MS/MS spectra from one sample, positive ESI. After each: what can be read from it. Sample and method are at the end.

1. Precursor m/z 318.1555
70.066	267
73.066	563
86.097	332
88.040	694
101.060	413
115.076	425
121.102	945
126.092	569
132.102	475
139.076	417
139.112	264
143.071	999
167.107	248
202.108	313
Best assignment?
Mass differences fit C8H13NO5 to 115.076. Fragments with one fitting formula: 139.112 C9H15O+, 132.102 C6H14NO2+, 126.092 C7H12NO+, 121.102 C9H13+, 115.076 C6H11O2+, 101.060 C5H9O2+, 88.040 C3H6NO2+, 86.097 C5H12N+. Ranked ion formulas (unconfirmed): C14H24NO7+ 0.35. RT = 5.4 min

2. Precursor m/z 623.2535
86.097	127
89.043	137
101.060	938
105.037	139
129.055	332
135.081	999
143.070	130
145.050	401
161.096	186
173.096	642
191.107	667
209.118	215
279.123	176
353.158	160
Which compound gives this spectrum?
Fragments with one fitting formula: 145.050 C6H9O4+, 135.081 C9H11O+, 129.055 C6H9O3+, 101.060 C5H9O2+, 86.097 C5H12N+. RT = 5.4 min

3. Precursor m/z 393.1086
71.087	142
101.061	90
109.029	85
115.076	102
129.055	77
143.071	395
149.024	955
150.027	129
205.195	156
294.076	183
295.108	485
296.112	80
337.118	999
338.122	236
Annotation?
Fragments with one fitting formula: 129.055 C6H9O3+, 115.076 C6H11O2+, 109.029 C6H5O2+, 101.061 C5H9O2+. Ranked ion formulas (unconfirmed): C19H19F2N2O3S+ 0.13. RT = 5.4 min

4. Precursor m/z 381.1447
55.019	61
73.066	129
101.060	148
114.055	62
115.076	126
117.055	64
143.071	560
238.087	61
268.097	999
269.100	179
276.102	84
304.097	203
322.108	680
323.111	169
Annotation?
Fragments with one fitting formula: 117.055 C5H9O3+, 115.076 C6H11O2+, 114.055 C5H8NO2+, 101.060 C5H9O2+. Ranked ion formulas (unconfirmed): C21H21N2O5+ 0.32. RT = 5.5 min

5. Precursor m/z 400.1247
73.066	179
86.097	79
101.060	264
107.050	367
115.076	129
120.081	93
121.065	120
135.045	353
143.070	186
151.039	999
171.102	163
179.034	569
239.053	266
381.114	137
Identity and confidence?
Fragments with one fitting formula: 121.065 C8H9O+, 120.081 C8H10N+, 115.076 C6H11O2+, 107.050 C7H7O+, 101.060 C5H9O2+, 86.097 C5H12N+. RT = 5.5 min

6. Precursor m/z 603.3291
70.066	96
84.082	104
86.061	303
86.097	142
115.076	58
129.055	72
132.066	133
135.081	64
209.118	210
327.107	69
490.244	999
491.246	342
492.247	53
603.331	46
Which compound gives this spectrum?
Fragments with one fitting formula: 135.081 C9H11O+, 132.066 C5H10NO3+, 129.055 C6H9O3+, 115.076 C6H11O2+, 86.097 C5H12N+, 86.061 C4H8NO+, 84.082 C5H10N+. RT = 5.5 min

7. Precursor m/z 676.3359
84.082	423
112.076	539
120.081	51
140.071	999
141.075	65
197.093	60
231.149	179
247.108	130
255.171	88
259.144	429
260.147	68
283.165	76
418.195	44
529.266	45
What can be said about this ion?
Fragments with one fitting formula: 140.071 C7H10NO2+, 120.081 C8H10N+, 112.076 C6H10NO+, 84.082 C5H10N+. RT = 5.5 min

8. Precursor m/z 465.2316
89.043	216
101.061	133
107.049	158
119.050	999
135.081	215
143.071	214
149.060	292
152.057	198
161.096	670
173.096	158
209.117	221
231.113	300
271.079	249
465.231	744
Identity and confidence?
Fragments with one fitting formula: 135.081 C9H11O+, 101.061 C5H9O2+. RT = 5.5 min

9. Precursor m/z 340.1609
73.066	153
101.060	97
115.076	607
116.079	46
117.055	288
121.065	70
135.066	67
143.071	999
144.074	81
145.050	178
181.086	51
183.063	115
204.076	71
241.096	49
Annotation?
Fragments with one fitting formula: 121.065 C8H9O+, 117.055 C5H9O3+, 115.076 C6H11O2+, 101.060 C5H9O2+. Ranked ion formulas (unconfirmed): C13H26NO9+ 0.09. RT = 5.5 min

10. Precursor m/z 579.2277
75.027	152
75.045	108 "C3H7O2+"
101.024	294 "C4H5O3+"
105.038	165
117.055	111 "C5H9O3+"
135.081	999 "C9H11O+"
161.096	177 "C11H13O+"
173.096	637 "C12H13O+"
175.060	989 "C7H11O5+"
189.076	114 "C8H13O5+"
191.107	979 "C12H15O2+"
209.117	381 "C12H17O3+"
221.100	109
579.223	129
What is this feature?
Best ion formula, uncertain: C25H39O15+. RT = 5.5 min

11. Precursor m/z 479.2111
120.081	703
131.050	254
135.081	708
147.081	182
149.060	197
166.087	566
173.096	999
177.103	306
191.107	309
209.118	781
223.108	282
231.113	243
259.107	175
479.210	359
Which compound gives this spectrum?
Fragments with one fitting formula: 135.081 C9H11O+, 120.081 C8H10N+. RT = 5.5 min

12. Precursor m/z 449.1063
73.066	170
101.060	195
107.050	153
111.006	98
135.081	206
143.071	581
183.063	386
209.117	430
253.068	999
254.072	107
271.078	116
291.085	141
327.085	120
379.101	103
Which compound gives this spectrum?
Fragments with one fitting formula: 135.081 C9H11O+, 107.050 C7H7O+, 101.060 C5H9O2+. RT = 5.5 min

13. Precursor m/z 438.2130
115.076	109 "C6H11O2+"
143.071	153
311.164	85 "C20H23O3+"
313.180	234 "C20H25O3+"
329.175	216 "C20H25O4+"
339.159	117 "C21H23O4+"
357.170	999 "C21H25O5+"
358.173	228
375.180	721 "C21H27O6+"
376.183	176
385.164	235 "C22H25O6+"
403.175	581 "C22H27O7+"
404.178	144
421.185	124
Best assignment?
Best ion formula, uncertain: C22H32NO8+. RT = 5.6 min.
Candidates for C22H28O8 [M+NH4]+, with the chance of each: Castaneiolide, CCCCCC1CC2=C(C(=O)OC2=O)C(O)C(O)(CCCC)CC2=C1C(=O)OC2=O 0.10 | CCCCCC1CC2=C(C(=O)OC2=O)C(O)C(O)C(CCCC)C2=C1C(=O)OC2=O 0.06 | not listed 0.84

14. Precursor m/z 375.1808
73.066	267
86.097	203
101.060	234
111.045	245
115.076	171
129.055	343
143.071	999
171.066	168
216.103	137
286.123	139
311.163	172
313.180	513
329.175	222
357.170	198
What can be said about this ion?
Fragments with one fitting formula: 129.055 C6H9O3+, 115.076 C6H11O2+, 111.045 C6H7O2+, 101.060 C5H9O2+, 86.097 C5H12N+. RT = 5.6 min

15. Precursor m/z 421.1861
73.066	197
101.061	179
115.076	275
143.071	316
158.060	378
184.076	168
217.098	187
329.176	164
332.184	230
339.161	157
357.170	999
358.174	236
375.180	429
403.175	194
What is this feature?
Fragments with one fitting formula: 115.076 C6H11O2+, 101.061 C5H9O2+. RT = 5.6 min

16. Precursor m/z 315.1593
73.066	241 "C4H9O+"
101.061	229 "C5H9O2+"
111.044	135 "C6H7O2+"
115.076	190 "C6H11O2+"
143.071	218
171.117	221 "C13H15+"
211.145	125
241.123	113 "C16H17O2+"
241.159	270 "C17H21O+"
269.154	999 "C18H21O2+"
270.157	207
275.100	884
276.103	108
297.150	177 "C19H21O3+"
Best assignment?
C19H23O4+; most likely C19H22O4 as [M+H]+. No structure assigned. RT = 5.6 min

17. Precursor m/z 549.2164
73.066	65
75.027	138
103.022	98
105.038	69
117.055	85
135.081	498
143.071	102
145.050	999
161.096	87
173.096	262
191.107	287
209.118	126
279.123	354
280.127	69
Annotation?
Fragments with one fitting formula: 135.081 C9H11O+, 117.055 C5H9O3+. RT = 5.6 min

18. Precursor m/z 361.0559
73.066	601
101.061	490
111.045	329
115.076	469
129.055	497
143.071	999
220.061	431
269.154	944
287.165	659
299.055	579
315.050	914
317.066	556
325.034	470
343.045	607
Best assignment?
Fragments with one fitting formula: 129.055 C6H9O3+, 115.076 C6H11O2+, 111.045 C6H7O2+, 101.061 C5H9O2+. RT = 5.6 min

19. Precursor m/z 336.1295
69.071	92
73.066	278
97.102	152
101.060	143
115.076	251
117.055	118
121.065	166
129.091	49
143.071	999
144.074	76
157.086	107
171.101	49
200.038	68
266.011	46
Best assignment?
Fragments with one fitting formula: 157.086 C8H13O3+, 121.065 C8H9O+, 117.055 C5H9O3+, 115.076 C6H11O2+, 101.060 C5H9O2+, 97.102 C7H13+. Ranked ion formulas (unconfirmed): C13H22NO9+ 0.29; C14H26NO4S2+ 0.10. RT = 5.6 min

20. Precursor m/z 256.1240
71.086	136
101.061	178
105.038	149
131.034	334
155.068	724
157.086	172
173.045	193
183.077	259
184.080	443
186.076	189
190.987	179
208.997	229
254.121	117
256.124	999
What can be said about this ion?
Unassigned. RT = 5.6 min

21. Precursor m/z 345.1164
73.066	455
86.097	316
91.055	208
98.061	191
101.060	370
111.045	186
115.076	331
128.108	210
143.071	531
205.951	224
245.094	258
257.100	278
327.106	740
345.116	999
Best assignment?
Fragments with one fitting formula: 128.108 C7H14NO+, 115.076 C6H11O2+, 111.045 C6H7O2+, 101.060 C5H9O2+, 98.061 C5H8NO+, 91.055 C7H7+, 86.097 C5H12N+. RT = 5.6 min

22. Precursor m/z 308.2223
71.087	37 "C5H11+"
73.066	58 "C4H9O+"
97.102	35 "C7H13+"
101.060	44 "C5H9O2+"
115.076	36 "C6H11O2+"
120.081	33 "C8H10N+"
129.055	50 "C6H9O3+"
143.071	143
173.045	41
185.081	39
189.055	35
208.997	41
290.212	72 "C18H28NO2+"
308.222	999 "precursor"
What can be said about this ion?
Best ion formula, uncertain: C18H30NO3+. A better scan would help confirm this. RT = 5.6 min

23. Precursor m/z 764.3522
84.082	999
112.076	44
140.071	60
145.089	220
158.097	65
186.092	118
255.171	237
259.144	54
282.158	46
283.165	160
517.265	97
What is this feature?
Fragments with one fitting formula: 158.097 C11H12N+, 140.071 C7H10NO2+, 84.082 C5H10N+. RT = 5.7 min

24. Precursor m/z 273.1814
73.066	123 "C4H9O+"
83.061	110 "C4H7N2+"
84.045	154 "C4H6NO+"
85.029	97 "C4H5O2+"
101.061	211 "C5H9O2+"
101.071	96 "C4H9N2O+"
111.045	126 "C6H7O2+"
127.112	123 "C8H15O+"
129.066	350 "C5H9N2O2+"
130.050	999 "C5H8NO3+"
143.071	85
144.139	114 "C8H18NO+"
147.077	459 "C5H11N2O3+"
171.065	102 "C8H11O4+"
Annotation?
[M+H]+ of C13H24N2O4; best candidate, uncertain: N-octanoylglutamine, CCCCCCCC(=O)NC(CCC(N)=O)C(=O)O. Likely class: Carboxylic acids and derivatives. RT = 5.7 min.
Candidates for C13H24N2O4 [M+H]+, with the chance of each: N-octanoylglutamine, CCCCCCCC(=O)NC(CCC(N)=O)C(=O)O 0.62 | not listed 0.38

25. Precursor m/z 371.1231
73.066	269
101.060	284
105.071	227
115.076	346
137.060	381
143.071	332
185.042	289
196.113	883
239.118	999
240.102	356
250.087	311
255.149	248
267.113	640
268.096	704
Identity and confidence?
Ranked ion formulas (unconfirmed): C19H19N2O6+ 0.57. Top candidate: [M+H]+ of C19H18N2O6. If C19H19N2O6+: fragment formulas: 267.113 C16H15N2O2+, 255.149 C16H19N2O+, 250.087 C16H12NO2+, 240.102 C15H14NO2+, 239.118 C15H15N2O+, 196.113 C14H14N+, 137.060 C8H9O2+, 115.076 C6H11O2+, 105.071 C8H9+, 101.060 C5H9O2+, 73.066 C4H9O+. RT = 5.7 min

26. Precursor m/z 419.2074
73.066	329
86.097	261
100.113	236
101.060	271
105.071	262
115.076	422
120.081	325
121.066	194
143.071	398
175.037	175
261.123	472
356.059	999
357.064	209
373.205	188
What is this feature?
Fragments with one fitting formula: 121.066 C8H9O+, 120.081 C8H10N+, 115.076 C6H11O2+, 105.071 C8H9+, 101.060 C5H9O2+, 100.113 C6H14N+, 86.097 C5H12N+. RT = 5.7 min

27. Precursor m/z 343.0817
73.066	79
101.060	56
105.071	53 "C8H9+"
115.076	61
143.071	222
269.081	93 "C16H13O4+"
281.081	81 "C17H13O4+"
283.060	113 "C16H11O5+"
297.076	429 "C17H13O5+"
298.079	91
325.071	999 "C18H13O6+"
326.074	234
341.223	115
343.082	435 "precursor"
Identity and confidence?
Best ion formula, uncertain: C18H15O7+. A better scan would help confirm this. RT = 5.7 min

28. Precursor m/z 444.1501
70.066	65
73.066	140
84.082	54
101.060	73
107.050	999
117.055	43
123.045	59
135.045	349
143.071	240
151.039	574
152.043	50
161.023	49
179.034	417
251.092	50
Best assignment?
Ranked ion formulas (unconfirmed): C19H26NO11+ 0.88. If C19H26NO11+: fragments: 251.092 C13H15O5+, 179.034 C9H7O4+, 161.023 C9H5O3+, 151.039 C8H7O3+, 135.045 C8H7O2+, 123.045 C7H7O2+, 117.055 C5H9O3+, 107.050 C7H7O+, 101.060 C5H9O2+, 73.066 C4H9O+. RT = 5.7 min

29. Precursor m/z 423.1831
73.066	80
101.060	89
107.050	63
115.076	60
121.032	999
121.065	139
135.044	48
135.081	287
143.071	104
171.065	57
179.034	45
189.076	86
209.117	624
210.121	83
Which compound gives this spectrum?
Fragments with one fitting formula: 135.081 C9H11O+, 121.065 C8H9O+, 115.076 C6H11O2+, 107.050 C7H7O+, 101.060 C5H9O2+. Ranked ion formulas (unconfirmed): C22H31O6S+ 0.30. RT = 5.7 min

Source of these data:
Sample origin: Fusarium fujikuroi
MS platform: Q Exactive
Medium: high-nitrogen ICI medium (60 mM NH4NO3)
Treatment: conditioned medium of R. solanacearum GMI1000 (ralsolamycin producer)
Material: culture extract
Study: Fusarium
